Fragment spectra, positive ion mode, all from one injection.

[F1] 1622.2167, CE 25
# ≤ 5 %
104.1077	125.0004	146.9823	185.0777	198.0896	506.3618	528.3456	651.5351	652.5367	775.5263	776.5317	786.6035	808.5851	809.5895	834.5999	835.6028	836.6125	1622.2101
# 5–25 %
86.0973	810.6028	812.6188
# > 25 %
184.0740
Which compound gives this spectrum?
Ion formula probably C90H172N2NaO16P2+. Elutes at 10.7 min.
Peaks: 1622.2101 C90H172N2NaO16P2+ (precursor); 86.0973 C5H12N+

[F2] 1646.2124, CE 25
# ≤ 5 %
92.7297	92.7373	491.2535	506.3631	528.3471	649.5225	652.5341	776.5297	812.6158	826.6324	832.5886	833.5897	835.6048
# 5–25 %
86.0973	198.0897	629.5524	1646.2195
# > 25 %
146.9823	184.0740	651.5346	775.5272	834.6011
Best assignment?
Ion formula probably C92H172N2NaO16P2+. Another ion of the same compound would help confirm this. Some main peaks are unassigned, so the spectrum may be mixed. Elutes at 10.7 min.

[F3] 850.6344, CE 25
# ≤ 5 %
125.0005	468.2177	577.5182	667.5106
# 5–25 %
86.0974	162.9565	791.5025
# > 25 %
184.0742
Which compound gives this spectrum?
Ion formula probably C49H89NO8P+. Likely class: Glycerophospholipids. Elutes at 10.9 min.
Peaks: 184.0742 C5H15NO4P+; 86.0974 C5H12N+

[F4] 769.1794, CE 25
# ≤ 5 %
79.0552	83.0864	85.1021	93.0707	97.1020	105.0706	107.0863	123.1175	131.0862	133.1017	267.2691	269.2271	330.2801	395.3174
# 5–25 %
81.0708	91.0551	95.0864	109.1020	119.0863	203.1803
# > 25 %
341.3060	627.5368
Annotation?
Low-mass fragments fit 119.0863 C9H11+, 109.1020 C8H13+, 95.0864 C7H11+, 91.0551 C7H7+, 81.0708 C6H9+. Formula: undetermined. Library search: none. The spectrum may be mixed. Elutes at 10.6 min.

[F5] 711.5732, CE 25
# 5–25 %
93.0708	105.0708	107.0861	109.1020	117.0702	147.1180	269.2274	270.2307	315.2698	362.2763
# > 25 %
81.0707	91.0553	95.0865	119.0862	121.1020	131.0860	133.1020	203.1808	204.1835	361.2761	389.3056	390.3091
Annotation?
Low-mass fragments fit 147.1180 C11H15+, 133.1020 C10H13+, 131.0860 C10H11+, 121.1020 C9H13+, 119.0862 C9H11+, 109.1020 C8H13+, 107.0861 C8H11+, 105.0708 C8H9+, 95.0865 C7H11+, 93.0708 C7H9+, 91.0553 C7H7+, 81.0707 C6H9+. Often a marker: 91.0553 (benzyl or tropylium); isomers are possible. Formula: undetermined. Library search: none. Elutes at 11.0 min.

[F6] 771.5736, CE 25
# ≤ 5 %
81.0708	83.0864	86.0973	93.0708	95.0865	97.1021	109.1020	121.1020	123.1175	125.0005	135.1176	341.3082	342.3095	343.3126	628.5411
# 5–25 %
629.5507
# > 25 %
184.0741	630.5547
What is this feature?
Ion formula probably C43H81NO8P+. Likely class: Glycerophospholipids. The selected precursor is its M+1 isotope peak. The spectrum may be mixed. Elutes at 10.7 min.

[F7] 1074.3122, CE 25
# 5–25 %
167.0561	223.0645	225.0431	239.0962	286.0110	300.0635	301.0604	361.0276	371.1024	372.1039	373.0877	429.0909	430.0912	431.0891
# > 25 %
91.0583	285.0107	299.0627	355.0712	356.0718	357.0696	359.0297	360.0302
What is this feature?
Reads as siloxane background ion. Elutes at 10.9 min.

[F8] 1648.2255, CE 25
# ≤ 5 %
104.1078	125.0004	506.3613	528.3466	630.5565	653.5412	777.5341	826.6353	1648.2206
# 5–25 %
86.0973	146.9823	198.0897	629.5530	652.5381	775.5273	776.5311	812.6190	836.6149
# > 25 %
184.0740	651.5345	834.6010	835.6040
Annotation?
Ion formula probably C94H173N2O16P2+. Another ion of the same compound would help confirm this. Some main peaks are unassigned, so the spectrum may be mixed. Elutes at 10.7 min.

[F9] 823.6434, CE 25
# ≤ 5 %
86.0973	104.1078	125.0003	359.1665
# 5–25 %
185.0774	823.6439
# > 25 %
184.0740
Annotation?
[M+H]+ of PC O-40:5, C48H88NO7P. The selected precursor is its M+1 isotope peak. Elutes at 10.7 min.

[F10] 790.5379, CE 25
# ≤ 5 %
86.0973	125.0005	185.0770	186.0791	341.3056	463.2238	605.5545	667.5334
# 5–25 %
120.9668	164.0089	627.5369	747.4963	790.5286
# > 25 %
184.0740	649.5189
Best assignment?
Ion formula probably C43H78NNaO8P+. Likely class: Glycerophospholipids. This scan alone may not settle the call. Elutes at 10.7 min.
Peaks: 627.5369 C39H72NaO4+; 164.0089 C2H8NNaO4P+; 86.0973 C5H12N+

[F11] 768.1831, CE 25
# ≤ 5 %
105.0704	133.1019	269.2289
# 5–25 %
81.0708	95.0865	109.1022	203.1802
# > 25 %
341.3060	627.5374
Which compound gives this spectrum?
Low-mass fragments fit 109.1022 C8H13+, 95.0865 C7H11+, 81.0708 C6H9+. Formula: undetermined. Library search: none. The spectrum may be mixed. Elutes at 10.6 min.

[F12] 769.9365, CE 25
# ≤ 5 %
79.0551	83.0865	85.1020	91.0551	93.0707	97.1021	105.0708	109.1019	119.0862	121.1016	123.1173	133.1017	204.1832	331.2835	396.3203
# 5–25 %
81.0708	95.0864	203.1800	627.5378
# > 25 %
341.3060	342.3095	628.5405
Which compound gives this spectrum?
Low-mass fragments fit 95.0864 C7H11+, 81.0708 C6H9+. Formula: undetermined. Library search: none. The spectrum may be mixed. Elutes at 10.6 min.

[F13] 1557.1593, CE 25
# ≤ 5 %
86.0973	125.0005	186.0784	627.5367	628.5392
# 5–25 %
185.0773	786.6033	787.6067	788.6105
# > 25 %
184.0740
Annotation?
[2M+NH4]+ of PE 38:3, C43H80NO8P. Another ion of the same compound would help confirm this. Elutes at 10.6 min.

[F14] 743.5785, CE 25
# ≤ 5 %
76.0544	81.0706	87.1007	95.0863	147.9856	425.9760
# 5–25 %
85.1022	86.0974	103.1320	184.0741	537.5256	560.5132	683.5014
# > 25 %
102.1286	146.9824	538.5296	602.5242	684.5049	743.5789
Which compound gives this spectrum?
Low-mass fragments fit 102.1286 C6H16N+, 86.0974 C5H12N+, 85.1022 C6H13+. Formula: undetermined. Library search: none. Elutes at 10.9 min.

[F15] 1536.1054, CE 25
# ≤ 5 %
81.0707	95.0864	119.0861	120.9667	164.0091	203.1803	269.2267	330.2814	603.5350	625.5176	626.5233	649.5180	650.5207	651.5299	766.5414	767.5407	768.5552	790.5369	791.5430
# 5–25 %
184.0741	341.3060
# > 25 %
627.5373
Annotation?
Ion formula probably C86H157N2O16P2+. Another ion of the same compound would help confirm this. Some main peaks are unassigned, so the spectrum may be mixed. Elutes at 10.7 min.

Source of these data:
Instrument: Thermo Q Exactive Plus Orbitrap
Run type: pooled QC
Method: positive mode, reversed phase C18
Sample: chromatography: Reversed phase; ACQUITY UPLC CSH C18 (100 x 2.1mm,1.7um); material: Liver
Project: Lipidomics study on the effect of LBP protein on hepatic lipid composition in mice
